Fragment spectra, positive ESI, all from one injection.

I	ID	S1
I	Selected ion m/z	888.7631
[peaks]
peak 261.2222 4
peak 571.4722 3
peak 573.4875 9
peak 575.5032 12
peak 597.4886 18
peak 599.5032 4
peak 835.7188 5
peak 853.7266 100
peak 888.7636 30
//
Likely formula C55H98O7 ([M+NH4]+, ion C55H102NO7+). Likely class: Glycerolipids. Retention 9.0 min.
Peaks:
m/z 573.4875 C37H65O4+
m/z 575.5032 C37H67O4+
m/z 599.5032 C39H67O4+
m/z 835.7188 C55H95O5+
m/z 853.7266 C55H97O6+
m/z 888.7636 C55H102NO7+ precursor

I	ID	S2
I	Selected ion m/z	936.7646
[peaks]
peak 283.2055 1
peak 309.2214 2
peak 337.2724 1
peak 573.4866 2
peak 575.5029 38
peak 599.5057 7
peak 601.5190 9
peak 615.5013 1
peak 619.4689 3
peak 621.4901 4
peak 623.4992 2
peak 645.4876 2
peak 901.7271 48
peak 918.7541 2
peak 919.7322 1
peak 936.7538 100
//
Best ion formula, uncertain: C59H102NO7+. Retention 9.0 min.
Peaks:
m/z 309.2214 C22H29O+
m/z 575.5029 C37H67O4+
m/z 599.5057 C39H67O4+
m/z 601.5190 C39H69O4+
m/z 621.4901 C41H65O4+
m/z 901.7271 C59H97O6+

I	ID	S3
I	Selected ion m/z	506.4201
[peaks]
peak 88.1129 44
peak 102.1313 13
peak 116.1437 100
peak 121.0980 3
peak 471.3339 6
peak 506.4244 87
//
Formula candidates: C31H56NO4+ 0.59. If right, neutral C31H55NO4, [M+H]+. Under C31H56NO4+: fragment formulas: 116.1437 C7H18N+, 88.1129 C5H14N+. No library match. Retention 9.0 min.

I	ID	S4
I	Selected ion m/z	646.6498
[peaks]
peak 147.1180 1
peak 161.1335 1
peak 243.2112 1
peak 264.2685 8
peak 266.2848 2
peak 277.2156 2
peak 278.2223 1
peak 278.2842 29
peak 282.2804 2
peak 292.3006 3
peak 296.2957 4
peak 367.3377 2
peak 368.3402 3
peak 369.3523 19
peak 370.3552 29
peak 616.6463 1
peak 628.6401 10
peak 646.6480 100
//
Likely formula C43H85NO3 ([M+H-H2O]+, ion C43H84NO2+). Retention 9.0 min.

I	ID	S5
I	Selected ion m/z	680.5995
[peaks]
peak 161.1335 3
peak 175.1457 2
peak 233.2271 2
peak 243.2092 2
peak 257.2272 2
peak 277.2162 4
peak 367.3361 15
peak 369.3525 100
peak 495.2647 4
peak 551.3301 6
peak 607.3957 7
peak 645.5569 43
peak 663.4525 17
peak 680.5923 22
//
Likely formula C45H74O3 ([M+NH4]+, ion C45H78NO3+). Retention 9.1 min.
Peaks:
m/z 367.3361 C27H43+
m/z 369.3525 C27H45+
m/z 680.5923 C45H78NO3+ precursor

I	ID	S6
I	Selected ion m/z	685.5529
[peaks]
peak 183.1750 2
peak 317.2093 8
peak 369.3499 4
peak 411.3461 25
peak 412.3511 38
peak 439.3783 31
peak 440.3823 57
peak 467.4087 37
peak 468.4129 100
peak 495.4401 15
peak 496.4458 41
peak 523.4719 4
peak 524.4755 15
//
Composition C45H74NaO3+; not identified further. This ion alone may not settle the call. Much of the strong signal is not assigned to this ion. Retention 9.1 min.

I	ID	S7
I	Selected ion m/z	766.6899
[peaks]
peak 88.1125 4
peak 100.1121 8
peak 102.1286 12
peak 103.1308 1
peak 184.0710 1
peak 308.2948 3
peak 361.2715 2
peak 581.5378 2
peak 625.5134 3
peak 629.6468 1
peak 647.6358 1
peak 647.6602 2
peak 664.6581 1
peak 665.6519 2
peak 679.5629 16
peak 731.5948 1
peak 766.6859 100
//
Small ions: 102.1286 C6H16N+, 100.1121 C6H14N+, 88.1125 C5H14N+. Formula: undetermined. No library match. Retention 9.1 min.

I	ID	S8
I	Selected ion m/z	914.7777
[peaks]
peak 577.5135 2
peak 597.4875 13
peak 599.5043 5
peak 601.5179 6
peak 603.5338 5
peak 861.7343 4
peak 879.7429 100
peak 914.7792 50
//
Best ion formula, uncertain: C57H104NO7+. Retention 9.1 min.
Peaks:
m/z 597.4875 C39H65O4+
m/z 599.5043 C39H67O4+
m/z 601.5179 C39H69O4+
m/z 603.5338 C39H71O4+
m/z 879.7429 C57H99O6+
m/z 914.7792 C57H104NO7+ precursor

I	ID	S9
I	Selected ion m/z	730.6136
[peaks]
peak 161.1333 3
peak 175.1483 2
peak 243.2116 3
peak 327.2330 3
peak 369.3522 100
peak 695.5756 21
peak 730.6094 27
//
Likely the lipid CE 22:6;O (C49H76O3, [M+NH4]+). Retention 9.2 min.
Peaks:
m/z 369.3522 C27H45+
m/z 695.5756 C49H75O2+
m/z 730.6094 C49H80NO3+ precursor

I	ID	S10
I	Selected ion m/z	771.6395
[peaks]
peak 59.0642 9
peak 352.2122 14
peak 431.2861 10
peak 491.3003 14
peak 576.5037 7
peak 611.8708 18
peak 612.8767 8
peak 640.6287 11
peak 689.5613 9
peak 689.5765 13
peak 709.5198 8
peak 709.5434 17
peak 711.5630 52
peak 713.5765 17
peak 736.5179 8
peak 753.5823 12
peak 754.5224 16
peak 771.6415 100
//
Composition C51H83N2O3+; not identified further. This ion alone may not settle the call. Retention 9.2 min.

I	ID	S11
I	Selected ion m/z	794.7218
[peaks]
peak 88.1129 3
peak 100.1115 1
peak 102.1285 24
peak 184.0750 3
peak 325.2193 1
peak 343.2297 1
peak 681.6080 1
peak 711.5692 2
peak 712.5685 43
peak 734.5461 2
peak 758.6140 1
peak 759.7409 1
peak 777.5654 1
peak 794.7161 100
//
Small ions: 102.1285 C6H16N+, 88.1129 C5H14N+. Formula: undetermined. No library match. Retention 9.2 min.

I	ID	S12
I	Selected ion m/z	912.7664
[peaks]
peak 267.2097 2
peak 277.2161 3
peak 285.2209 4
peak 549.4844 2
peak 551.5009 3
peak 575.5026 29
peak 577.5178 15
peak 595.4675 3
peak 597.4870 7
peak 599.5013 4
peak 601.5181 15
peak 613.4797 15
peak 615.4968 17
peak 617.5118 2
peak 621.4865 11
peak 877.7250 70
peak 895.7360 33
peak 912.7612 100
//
Formula: undetermined. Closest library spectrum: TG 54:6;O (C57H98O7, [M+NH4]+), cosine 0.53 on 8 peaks; too weak to name it. Retention 9.2 min.

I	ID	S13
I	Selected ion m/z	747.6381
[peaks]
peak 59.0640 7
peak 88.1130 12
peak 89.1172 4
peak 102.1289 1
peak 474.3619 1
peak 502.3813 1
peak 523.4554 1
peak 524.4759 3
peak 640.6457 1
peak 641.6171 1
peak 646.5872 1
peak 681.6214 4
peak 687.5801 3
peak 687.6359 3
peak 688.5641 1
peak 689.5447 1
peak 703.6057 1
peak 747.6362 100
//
Precursor loses C3H9N to 688.5641. Small ions: 102.1289 C6H16N+, 88.1130 C5H14N+. Formula: undetermined. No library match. Retention 9.2 min.

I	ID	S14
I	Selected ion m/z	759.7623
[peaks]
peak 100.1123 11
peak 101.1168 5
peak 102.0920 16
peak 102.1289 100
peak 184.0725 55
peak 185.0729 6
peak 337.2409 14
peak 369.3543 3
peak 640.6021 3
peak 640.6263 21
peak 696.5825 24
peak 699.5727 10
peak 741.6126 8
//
Small ions: 102.1289 C6H16N+, 102.0920 C5H12NO+, 100.1123 C6H14N+. Formula: undetermined. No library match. Retention 9.3 min.

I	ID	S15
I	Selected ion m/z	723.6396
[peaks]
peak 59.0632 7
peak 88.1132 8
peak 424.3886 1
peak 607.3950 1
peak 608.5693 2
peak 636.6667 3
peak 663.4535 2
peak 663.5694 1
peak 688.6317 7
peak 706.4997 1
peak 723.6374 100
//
Best ion formula, uncertain: C47H83N2O3+. This ion alone may not settle the call. Retention 9.3 min.
Peaks:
m/z 88.1132 C5H14N+
m/z 608.5693 C41H72N2O+•
m/z 663.5694 C45H75O3+
m/z 688.6317 C47H80N2O+•
m/z 723.6374 C47H83N2O3+ precursor

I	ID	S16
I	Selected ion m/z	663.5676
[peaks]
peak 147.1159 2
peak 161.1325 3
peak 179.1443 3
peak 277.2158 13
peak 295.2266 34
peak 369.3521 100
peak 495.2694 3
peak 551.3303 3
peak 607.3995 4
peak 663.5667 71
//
Formula candidates: C40H75N2O5+ 0.38. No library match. Retention 9.5 min.

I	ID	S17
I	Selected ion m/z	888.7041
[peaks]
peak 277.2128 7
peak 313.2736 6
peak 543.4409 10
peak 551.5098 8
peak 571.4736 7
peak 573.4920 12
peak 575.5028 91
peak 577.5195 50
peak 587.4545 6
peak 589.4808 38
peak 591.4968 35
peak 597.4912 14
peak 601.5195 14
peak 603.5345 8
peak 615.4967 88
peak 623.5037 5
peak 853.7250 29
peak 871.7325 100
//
Composition C57H94NO6+; not identified further. Retention 9.5 min.
Peaks:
m/z 313.2736 C19H37O3+
m/z 543.4409 C35H59O4+
m/z 571.4736 C37H63O4+
m/z 575.5028 C37H67O4+
m/z 577.5195 C37H69O4+
m/z 591.4968 C37H67O5+
m/z 597.4912 C39H65O4+
m/z 601.5195 C39H69O4+
m/z 603.5345 C39H71O4+
m/z 615.4967 C39H67O5+
m/z 623.5037 C41H67O4+

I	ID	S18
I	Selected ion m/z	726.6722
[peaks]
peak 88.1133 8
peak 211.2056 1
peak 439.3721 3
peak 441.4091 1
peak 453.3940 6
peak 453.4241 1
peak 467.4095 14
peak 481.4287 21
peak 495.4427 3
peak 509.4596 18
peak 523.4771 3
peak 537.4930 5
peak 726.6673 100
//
Small ions: 88.1133 C5H14N+. Formula candidates: C43H88N3O5+ 0.09. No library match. Retention 9.5 min.

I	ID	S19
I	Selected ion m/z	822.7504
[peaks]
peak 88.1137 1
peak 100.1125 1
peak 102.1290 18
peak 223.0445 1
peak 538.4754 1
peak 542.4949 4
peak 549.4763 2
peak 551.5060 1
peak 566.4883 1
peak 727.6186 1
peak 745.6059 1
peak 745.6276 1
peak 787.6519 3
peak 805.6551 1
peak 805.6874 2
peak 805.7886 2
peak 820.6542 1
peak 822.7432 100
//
Small ions: 102.1290 C6H16N+, 100.1125 C6H14N+. Formula: undetermined. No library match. Retention 9.5 min.

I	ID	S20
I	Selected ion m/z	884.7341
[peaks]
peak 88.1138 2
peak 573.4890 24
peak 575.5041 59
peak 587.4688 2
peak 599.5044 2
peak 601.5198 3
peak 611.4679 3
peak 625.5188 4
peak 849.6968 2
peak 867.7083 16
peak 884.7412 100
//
Best ion formula, uncertain: C55H98NO7+. Retention 9.5 min.
Peaks:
m/z 573.4890 C37H65O4+
m/z 575.5041 C37H67O4+
m/z 601.5198 C39H69O4+
m/z 611.4679 C39H63O5+
m/z 625.5188 C41H69O4+
m/z 867.7083 C55H95O7+
m/z 884.7412 C55H98NO7+ precursor

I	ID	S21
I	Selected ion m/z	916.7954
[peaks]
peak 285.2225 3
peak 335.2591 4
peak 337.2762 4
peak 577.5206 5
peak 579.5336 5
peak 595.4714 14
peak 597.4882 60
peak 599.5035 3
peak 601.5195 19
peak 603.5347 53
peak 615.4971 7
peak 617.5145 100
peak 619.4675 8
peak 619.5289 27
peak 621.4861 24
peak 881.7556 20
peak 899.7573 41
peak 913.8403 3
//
Likely formula C57H102O7 ([M+NH4]+, ion C57H106NO7+). Retention 9.6 min.
Peaks:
m/z 577.5206 C37H69O4+
m/z 579.5336 C37H71O4+
m/z 601.5195 C39H69O4+
m/z 603.5347 C39H71O4+
m/z 615.4971 C39H67O5+
m/z 617.5145 C39H69O5+
m/z 619.5289 C39H71O5+

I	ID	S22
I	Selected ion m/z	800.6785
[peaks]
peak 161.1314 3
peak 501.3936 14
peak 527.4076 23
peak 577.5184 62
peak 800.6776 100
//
Best ion formula, uncertain: C50H90NO6+. Retention 9.6 min.
Peaks:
m/z 501.3936 C32H53O4+
m/z 577.5184 C37H69O4+
m/z 800.6776 C50H90NO6+ precursor

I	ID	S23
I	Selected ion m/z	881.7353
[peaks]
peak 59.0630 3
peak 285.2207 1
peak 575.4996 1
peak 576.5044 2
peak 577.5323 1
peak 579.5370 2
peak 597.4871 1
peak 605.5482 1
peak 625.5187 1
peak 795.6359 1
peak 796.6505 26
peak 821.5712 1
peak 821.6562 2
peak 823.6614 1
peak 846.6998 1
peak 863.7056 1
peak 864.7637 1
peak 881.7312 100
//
Best ion formula, uncertain: C55H97N2O6+. This ion alone may not settle the call. Retention 9.6 min.

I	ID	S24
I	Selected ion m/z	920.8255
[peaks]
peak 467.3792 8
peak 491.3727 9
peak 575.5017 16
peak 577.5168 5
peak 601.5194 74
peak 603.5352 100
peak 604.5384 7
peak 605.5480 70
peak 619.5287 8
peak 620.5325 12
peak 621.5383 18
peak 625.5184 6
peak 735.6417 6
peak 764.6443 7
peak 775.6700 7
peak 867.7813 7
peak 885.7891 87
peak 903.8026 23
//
Best ion formula, uncertain: C57H110NO7+. Retention 9.7 min.
Peaks:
m/z 491.3727 C30H51O5+
m/z 575.5017 C37H67O4+
m/z 603.5352 C39H71O4+
m/z 619.5287 C39H71O5+
m/z 621.5383 C38H71NO5+•
m/z 764.6443 C46H86NO7+
m/z 867.7813 C57H103O5+
m/z 885.7891 C57H105O6+
m/z 903.8026 C57H107O7+

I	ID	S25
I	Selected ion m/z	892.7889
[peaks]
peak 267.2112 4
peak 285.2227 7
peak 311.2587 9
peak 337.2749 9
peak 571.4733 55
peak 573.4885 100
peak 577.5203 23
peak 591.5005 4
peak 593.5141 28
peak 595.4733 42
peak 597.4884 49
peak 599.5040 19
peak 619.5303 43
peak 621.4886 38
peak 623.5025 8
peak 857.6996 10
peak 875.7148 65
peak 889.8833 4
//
Best ion formula, uncertain: C55H106NO7+. Retention 9.7 min.

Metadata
Run details: run type: pooled QC; method: reversed-phase LC-MS, positive mode, QTOF
Dataset: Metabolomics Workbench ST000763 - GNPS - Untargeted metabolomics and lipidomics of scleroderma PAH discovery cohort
